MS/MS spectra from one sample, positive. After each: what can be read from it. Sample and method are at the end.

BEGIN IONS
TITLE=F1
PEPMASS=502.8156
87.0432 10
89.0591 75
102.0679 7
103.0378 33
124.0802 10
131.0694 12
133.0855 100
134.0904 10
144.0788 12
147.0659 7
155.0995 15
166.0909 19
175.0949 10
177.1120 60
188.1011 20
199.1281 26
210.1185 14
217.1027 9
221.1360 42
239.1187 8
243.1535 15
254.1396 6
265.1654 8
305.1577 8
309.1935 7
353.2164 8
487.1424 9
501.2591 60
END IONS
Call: By mass alone: 133.0855 C6H13O3+, 89.0591 C4H9O2+, 87.0432 C4H7O2+. RT 3.5 min.

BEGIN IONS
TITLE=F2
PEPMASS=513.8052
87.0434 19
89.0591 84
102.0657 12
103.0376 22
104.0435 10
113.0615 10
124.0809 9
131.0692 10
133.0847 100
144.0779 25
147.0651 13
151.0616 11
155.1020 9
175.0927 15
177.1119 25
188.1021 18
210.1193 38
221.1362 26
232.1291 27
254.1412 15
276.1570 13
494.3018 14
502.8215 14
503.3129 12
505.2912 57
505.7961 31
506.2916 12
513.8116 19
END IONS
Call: By mass alone: 102.0657 C3H8N3O+, 89.0591 C4H9O2+, 87.0434 C4H7O2+. RT 3.5 min.

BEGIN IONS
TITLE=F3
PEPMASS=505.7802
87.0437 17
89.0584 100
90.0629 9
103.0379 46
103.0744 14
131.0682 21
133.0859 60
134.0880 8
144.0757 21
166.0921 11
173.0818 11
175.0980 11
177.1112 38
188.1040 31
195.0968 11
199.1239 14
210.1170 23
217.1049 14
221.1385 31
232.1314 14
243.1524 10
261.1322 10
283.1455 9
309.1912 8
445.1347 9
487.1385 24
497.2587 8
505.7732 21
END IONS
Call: By mass alone: 173.0818 C9H9N4+, 144.0757 C5H10N3O2+, 133.0859 C6H13O3+, 87.0437 C4H7O2+. RT 3.5 min.

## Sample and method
Species: Homo sapiens
Acquired on: maXis impact HD
Method: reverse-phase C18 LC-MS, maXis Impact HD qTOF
Material: stool (fecal swab)
Extract: 90% ethanol-water
Study: American Gut Phase 1 - Metabolomics
